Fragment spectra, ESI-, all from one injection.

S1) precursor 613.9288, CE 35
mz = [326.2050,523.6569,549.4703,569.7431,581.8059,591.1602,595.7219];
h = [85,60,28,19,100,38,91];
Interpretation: Reads as inorganic or metal-containing ion. The spectrum may be mixed. RT = 668 s

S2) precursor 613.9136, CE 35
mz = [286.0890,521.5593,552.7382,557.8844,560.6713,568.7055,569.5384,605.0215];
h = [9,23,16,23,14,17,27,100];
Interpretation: Reads as inorganic or metal-containing ion. RT = 694 s

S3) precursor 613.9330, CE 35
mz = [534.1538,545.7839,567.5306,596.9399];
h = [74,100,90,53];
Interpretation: Reads as inorganic or metal-containing ion. The spectrum may be mixed. RT = 652 s

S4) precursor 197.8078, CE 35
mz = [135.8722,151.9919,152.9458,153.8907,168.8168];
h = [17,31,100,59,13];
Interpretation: Reads as inorganic or metal-containing ion. The spectrum may be mixed. RT = 728 s

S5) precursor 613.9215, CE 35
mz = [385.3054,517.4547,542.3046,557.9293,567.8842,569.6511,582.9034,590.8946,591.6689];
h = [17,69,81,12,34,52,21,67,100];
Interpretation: Reads as inorganic or metal-containing ion. RT = 691 s

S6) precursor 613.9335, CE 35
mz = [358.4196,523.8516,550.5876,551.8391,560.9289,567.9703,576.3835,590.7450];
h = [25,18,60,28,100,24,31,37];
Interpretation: Reads as inorganic or metal-containing ion. The spectrum may be mixed. RT = 686 s

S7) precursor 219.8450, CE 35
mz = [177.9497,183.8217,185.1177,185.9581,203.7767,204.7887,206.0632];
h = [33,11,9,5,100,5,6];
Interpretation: Reads as inorganic or metal-containing ion. RT = 726 s

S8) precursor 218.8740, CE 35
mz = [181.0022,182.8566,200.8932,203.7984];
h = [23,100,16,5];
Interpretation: Reads as inorganic or metal-containing ion. The spectrum may be mixed. RT = 729 s

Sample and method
Mass spectrometer: LTQ-FT (Thermo Fisher Scientific)
Run details: blank injection
Title: LC-MS analysis of parsley
